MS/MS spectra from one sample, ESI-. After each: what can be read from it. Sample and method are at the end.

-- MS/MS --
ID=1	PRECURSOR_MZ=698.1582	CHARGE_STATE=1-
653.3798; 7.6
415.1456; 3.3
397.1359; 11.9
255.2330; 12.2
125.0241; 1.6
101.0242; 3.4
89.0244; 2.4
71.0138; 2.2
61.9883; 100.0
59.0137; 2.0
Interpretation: Candidate ion formulas, none certain: C29H32NO19- (score 0.89, explains 72%). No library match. tR 13.2 min. CE 30.

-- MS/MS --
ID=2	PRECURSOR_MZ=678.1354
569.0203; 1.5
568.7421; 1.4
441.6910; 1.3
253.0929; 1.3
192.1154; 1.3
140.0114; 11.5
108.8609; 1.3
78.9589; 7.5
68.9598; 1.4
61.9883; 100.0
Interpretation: Candidate ion formulas, none certain: C26H34NO16P2- (score 0.72, explains 67%). Assuming C26H34NO16P2-: peaks explained: 140.0114 C2H7NO4P-, 78.9589 O3P-. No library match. tR 13.3 min. CE 30.

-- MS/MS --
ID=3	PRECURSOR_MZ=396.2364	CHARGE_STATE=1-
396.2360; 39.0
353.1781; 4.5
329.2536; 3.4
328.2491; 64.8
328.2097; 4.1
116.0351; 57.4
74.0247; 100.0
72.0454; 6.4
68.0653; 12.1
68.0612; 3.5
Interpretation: Tentatively 3-hydroxyhexadecanoyl glycine, CCCCCCCCCCCCCC(O)CC(=O)NCC(=O)O or a related isomer (C18H35NO4, [M-H+HCOONa]-). This ion alone may not settle the call. tR 13.6 min. CE 30.
Peak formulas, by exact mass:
- m/z 72.0454 C3H6NO-
- m/z 74.0247 C2H4NO2-
- m/z 116.0351 C4H6NO3-
- m/z 328.2097 C15H31NNaO5- (C4H4O lost)
- m/z 328.2491 C18H34NO4- (CHNaO2 lost)
- m/z 396.2360 C19H35NNaO6- (precursor)

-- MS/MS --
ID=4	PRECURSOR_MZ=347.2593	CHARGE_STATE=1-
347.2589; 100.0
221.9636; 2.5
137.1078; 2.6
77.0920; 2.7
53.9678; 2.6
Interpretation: Tentative composition C22H35O3-. tR 13.7 min. CE 30.

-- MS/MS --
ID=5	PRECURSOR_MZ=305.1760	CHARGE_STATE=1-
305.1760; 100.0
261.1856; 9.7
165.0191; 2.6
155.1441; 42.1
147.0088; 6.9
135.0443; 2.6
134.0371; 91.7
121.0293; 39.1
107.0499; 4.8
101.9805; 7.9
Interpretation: Likely Decyl hydrogen phthalate, CCCCCCCCCCOC(=O)c1ccccc1C(=O)O or a close isomer (C18H26O4, [M-H]-). Likely class: Benzene and substituted derivatives. tR 13.7 min. CE 30.
Structure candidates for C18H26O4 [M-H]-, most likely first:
- Monoisodecyl phthalate, CC(C)CCCCCCCOC(=O)c1ccccc1C(=O)O (7%)
- Decyl hydrogen phthalate, CCCCCCCCCCOC(=O)c1ccccc1C(=O)O (7%)
- something else (86%)
Peak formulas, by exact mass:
- m/z 107.0499 C7H7O-
- m/z 121.0293 C7H5O2-
- m/z 134.0371 C8H6O2-•
- m/z 155.1441 C10H19O-
- m/z 261.1856 C17H25O2- (CO2 lost)
- m/z 305.1760 C18H25O4- (precursor)

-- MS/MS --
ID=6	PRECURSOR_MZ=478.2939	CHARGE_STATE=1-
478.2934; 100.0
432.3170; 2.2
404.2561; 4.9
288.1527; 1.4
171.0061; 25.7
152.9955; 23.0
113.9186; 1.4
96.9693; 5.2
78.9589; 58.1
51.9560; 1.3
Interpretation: Likely formula C23H46NO7P ([M-H]-, ion C23H45NO7P-). This scan alone may not settle the call. tR 14.0 min. CE 30.
Structure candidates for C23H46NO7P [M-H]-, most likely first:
- GP-NAE 18:1, CCCCCCCCC=CCCCCCCCC(=O)NCCOP(=O)(O)OCC(O)CO (44%)
- CCCCCCCCC=CCCCCCCCC(=O)C(CN)OP(=O)(O)OCC(O)CO (8%)
- something else (48%)
Peak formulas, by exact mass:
- m/z 78.9589 O3P-
- m/z 96.9693 H2O4P-
- m/z 152.9955 C3H6O5P-
- m/z 171.0061 C3H8O6P-
- m/z 404.2561 C20H39NO5P- (C3H6O2 lost)
- m/z 478.2934 C23H45NO7P- (precursor)

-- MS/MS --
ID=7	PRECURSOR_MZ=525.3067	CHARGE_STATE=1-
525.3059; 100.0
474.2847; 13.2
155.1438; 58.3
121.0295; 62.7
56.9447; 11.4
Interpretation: Tentative composition C28H45O9-. tR 14.0 min. CE 30.
Peak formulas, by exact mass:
- m/z 121.0295 C7H5O2-
- m/z 155.1438 C10H19O-
- m/z 525.3059 C28H45O9- (precursor)

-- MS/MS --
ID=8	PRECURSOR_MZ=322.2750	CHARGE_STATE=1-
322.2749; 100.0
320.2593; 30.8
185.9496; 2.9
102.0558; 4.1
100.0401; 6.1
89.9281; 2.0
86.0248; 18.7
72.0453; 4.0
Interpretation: Composition C20H36NO2-; not identified further. tR 14.0 min. CE 30.
Peak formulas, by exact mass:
- m/z 72.0453 C3H6NO-
- m/z 86.0248 C3H4NO2-
- m/z 100.0401 C4H6NO2-
- m/z 102.0558 C4H8NO2-
- m/z 322.2749 C20H36NO2- (precursor)

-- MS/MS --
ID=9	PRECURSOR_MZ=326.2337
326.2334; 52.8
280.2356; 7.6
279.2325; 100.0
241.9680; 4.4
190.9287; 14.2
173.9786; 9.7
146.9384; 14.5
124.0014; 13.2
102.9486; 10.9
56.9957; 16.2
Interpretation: Likely formula C18H33NO4 ([M-H]-, ion C18H32NO4-). tR 14.1 min. CE 30.

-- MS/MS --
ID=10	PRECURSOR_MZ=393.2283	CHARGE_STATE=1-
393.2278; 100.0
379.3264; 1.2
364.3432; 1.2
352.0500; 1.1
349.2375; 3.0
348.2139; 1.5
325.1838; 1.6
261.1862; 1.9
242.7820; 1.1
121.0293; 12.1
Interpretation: Tentative composition C22H33O6-. This scan alone may not settle the call. tR 14.1 min. CE 30.
Peak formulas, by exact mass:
- m/z 121.0293 C7H5O2-
- m/z 261.1862 C17H25O2-
- m/z 349.2375 C21H33O4- (CO2 lost)
- m/z 393.2278 C22H33O6- (precursor)

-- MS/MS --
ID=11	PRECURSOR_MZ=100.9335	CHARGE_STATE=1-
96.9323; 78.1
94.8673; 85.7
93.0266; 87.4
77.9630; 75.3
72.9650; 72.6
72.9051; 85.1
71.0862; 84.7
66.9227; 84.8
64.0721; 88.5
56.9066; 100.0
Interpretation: Reads as inorganic or metal-containing ion. tR 15.4 min. CE 30.

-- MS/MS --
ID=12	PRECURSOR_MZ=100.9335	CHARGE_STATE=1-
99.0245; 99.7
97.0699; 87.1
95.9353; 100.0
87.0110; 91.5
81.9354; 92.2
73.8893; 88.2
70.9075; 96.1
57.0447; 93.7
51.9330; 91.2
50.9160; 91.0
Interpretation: Reads as inorganic or metal-containing ion. tR 17.7 min. CE 30.

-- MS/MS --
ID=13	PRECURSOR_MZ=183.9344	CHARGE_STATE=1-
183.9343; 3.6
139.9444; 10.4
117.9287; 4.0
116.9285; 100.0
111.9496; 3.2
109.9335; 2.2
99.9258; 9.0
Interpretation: Reads as inorganic or metal-containing ion. tR 18.0 min. CE 30.

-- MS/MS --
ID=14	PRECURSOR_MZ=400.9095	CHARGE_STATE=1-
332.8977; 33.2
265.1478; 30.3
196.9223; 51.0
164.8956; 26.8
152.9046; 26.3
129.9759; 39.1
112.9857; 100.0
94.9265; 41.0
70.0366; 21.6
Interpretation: Reads as inorganic or metal-containing ion. tR 18.1 min. CE 30.

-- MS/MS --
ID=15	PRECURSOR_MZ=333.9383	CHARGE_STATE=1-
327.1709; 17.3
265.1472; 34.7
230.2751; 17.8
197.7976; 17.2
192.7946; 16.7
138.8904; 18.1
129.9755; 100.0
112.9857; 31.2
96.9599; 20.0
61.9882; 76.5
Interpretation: Probably not a sample metabolite as such: salt cluster ion, C4H4NO11Na4-. tR 18.1 min. CE 30.

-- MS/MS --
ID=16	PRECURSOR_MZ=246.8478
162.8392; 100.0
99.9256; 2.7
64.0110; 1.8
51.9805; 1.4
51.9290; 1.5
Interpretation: Reads as inorganic or metal-containing ion. tR 18.2 min. CE 30.

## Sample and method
Mass spectrometer: Thermo Scientific Q Exactive Plus
